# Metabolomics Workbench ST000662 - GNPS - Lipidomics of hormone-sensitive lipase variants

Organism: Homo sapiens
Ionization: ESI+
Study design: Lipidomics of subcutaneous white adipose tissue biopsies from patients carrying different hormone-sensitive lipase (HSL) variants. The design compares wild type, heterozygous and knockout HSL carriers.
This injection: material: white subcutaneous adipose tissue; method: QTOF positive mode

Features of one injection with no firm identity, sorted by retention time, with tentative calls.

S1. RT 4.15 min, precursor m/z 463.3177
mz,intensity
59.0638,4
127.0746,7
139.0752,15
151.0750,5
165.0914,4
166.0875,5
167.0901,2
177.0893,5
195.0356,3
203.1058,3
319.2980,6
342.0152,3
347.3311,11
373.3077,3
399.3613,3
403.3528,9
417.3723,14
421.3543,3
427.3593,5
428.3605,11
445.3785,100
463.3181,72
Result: The ion is C29H44NaO3+. Another ion of the same compound would help confirm this.

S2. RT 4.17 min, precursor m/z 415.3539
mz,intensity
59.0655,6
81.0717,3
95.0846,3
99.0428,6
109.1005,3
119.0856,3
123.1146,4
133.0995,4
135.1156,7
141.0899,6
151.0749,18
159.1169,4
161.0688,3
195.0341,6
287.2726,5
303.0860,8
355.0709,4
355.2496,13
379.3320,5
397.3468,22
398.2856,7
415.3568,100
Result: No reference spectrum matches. No formula scored well. Neutral losses: 2 H2O to 379.3320. Low-mass fragments fit 159.1169 C12H15+, 119.0856 C9H11+.

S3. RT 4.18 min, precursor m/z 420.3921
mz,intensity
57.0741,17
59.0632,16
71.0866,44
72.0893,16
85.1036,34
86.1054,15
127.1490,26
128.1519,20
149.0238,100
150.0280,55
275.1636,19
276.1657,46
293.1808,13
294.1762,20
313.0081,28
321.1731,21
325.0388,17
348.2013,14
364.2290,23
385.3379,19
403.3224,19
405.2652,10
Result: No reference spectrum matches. No formula scored well. Low-mass fragments fit 127.1490 C9H19+, 71.0866 C5H11+.

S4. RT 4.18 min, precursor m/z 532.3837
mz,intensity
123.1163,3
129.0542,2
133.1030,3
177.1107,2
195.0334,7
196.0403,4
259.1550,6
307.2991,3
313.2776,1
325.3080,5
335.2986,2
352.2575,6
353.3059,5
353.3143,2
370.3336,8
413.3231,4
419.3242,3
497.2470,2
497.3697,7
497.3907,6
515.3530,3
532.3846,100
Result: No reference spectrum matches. No formula scored well. Neutral losses: C6H10O5 to 370.3336. Low-mass fragments fit 123.1163 C9H15+.

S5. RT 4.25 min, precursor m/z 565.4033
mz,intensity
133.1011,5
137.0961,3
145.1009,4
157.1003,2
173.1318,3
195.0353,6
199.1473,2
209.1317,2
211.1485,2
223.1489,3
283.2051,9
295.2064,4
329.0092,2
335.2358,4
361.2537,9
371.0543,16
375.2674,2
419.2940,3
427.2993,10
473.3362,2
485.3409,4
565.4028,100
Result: Peaks explained: 427.2993 C31H39O+, 361.2537 C26H33O+. The ion is C40H53O2+. Likely class: Prenol lipids.

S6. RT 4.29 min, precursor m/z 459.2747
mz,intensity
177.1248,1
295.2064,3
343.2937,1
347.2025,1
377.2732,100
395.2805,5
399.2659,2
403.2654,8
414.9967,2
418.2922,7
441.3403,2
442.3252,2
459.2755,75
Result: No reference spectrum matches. Ranked ion formulas (unconfirmed): C28H35N4O2+, score 0.18.

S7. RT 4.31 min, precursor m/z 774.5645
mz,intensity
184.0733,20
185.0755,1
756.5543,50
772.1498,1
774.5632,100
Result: Likely the lipid PC 34:2;O (C42H80NO9P, [M+H]+).

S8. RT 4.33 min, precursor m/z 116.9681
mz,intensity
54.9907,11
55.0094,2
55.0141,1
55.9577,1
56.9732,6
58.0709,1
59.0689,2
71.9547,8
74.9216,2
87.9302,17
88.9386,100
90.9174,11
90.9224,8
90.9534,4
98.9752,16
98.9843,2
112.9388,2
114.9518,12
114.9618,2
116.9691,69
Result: Likely inorganic or metal-containing ion.

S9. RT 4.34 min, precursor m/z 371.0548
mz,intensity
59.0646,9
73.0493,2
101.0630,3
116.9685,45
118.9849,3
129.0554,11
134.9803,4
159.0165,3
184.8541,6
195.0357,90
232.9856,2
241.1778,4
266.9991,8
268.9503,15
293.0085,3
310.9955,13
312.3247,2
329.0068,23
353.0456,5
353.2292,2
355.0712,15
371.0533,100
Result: Likely metal adduct ion.

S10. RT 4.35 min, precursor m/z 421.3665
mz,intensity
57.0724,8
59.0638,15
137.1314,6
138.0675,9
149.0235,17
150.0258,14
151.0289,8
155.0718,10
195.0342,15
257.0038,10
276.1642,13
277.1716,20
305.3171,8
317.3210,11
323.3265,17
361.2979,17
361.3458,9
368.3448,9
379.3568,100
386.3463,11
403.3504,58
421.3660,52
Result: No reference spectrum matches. No formula scored well. Neutral losses: C2H2O to 379.3568.

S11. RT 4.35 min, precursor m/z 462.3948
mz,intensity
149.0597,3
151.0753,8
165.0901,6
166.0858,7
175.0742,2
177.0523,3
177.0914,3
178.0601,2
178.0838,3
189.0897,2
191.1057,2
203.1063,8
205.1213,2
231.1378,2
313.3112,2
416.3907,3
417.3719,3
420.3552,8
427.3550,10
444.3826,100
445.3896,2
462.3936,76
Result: Assigned ions: 444.3826 C29H50NO2+, 203.1063 C13H15O2+. Best ion formula, uncertain: C29H52NO3+.

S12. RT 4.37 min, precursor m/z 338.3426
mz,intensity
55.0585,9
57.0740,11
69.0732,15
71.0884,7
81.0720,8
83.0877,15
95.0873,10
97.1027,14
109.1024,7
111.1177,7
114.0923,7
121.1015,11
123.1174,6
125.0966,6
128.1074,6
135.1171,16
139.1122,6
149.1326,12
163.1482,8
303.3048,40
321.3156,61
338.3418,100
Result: A weak lead: FA 22:1 amide, C22H43NO, [M+H]+.

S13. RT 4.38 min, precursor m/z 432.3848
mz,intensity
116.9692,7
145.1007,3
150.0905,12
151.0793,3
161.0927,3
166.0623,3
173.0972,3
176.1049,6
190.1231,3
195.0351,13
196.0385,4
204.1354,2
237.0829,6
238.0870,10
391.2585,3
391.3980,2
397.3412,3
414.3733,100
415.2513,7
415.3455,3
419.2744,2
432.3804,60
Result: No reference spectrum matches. Ranked ion formulas (unconfirmed): C28H50NO2+, score 0.90. Top candidate: [M+H]+ of C28H49NO2.

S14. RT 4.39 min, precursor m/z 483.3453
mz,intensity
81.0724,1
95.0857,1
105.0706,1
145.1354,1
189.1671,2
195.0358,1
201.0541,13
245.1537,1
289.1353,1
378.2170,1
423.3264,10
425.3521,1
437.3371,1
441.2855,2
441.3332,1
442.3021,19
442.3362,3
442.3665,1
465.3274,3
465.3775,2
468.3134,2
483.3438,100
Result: Best ion formula, uncertain: C29H48NaO4+. Another ion of the same compound would help confirm this.

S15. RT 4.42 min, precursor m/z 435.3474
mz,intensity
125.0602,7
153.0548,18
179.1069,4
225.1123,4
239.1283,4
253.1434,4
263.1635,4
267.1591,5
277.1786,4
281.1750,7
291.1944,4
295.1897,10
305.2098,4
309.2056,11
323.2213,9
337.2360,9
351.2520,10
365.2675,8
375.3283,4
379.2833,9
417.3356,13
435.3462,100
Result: Best ion formula, uncertain: C27H47O4+.

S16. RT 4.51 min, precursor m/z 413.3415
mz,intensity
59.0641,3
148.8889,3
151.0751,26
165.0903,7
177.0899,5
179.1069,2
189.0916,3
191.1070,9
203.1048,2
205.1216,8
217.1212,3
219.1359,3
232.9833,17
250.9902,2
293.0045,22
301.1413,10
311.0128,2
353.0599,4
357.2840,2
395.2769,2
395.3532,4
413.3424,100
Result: Best ion formula, uncertain: C28H45O2+.

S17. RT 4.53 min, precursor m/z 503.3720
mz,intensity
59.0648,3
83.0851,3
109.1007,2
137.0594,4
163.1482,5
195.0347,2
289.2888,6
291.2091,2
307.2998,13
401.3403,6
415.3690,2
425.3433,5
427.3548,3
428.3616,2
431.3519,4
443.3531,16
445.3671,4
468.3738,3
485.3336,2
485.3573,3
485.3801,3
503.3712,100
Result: Fragments: 443.3531 C29H47O3+, 401.3403 C27H45O2+, 307.2998 C21H39O+. Best ion formula, uncertain: C31H51O5+.

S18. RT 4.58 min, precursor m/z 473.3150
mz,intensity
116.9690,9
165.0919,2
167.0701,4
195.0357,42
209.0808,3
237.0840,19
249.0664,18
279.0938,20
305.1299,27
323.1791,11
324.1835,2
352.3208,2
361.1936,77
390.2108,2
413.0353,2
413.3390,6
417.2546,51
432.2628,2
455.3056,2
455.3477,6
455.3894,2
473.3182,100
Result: Ion C29H46O3P+, likely [M+H]+ of C29H45O3P; structure open. Likely class: Benzene and substituted derivatives.
Structure candidates for C29H45O3P [M+H]+, most likely first: 0.23 bis(2,4-ditert-butylphenyl) methyl phosphite, COP(Oc1ccc(C(C)(C)C)cc1C(C)(C)C)Oc1ccc(C(C)(C)C)cc1C(C)(C)C; 0.21 CC(C)(C)c1ccc(OP(C)(=O)Oc2ccc(C(C)(C)C)cc2C(C)(C)C)c(C(C)(C)C)c1; 0.56 other

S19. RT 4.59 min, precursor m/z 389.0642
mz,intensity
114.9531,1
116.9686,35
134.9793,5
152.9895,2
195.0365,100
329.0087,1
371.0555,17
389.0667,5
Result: Possibly a dimer of the ion at 195.0365. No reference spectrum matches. No formula scored well. Neutral losses: H2O to 371.0555.

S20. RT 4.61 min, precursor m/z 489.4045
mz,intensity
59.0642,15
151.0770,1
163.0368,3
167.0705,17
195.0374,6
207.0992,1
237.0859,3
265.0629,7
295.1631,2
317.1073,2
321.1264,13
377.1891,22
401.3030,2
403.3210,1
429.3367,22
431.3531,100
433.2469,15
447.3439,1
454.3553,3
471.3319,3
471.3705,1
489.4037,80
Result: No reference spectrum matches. Ranked ion formulas (unconfirmed): C30H53N2O3+, score 0.18.

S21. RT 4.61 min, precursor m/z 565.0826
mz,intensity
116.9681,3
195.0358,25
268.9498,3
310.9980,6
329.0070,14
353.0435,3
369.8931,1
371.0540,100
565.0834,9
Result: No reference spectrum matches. Ranked ion formulas (unconfirmed): C16H27N2O16P2+, score 0.28.

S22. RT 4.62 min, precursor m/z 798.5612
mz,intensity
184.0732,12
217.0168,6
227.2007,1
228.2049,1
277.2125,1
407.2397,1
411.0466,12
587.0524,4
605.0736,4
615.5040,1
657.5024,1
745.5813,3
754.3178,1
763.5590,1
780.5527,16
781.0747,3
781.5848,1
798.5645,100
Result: Likely the lipid PC 36:4;O (C44H80NO9P, [M+H]+).
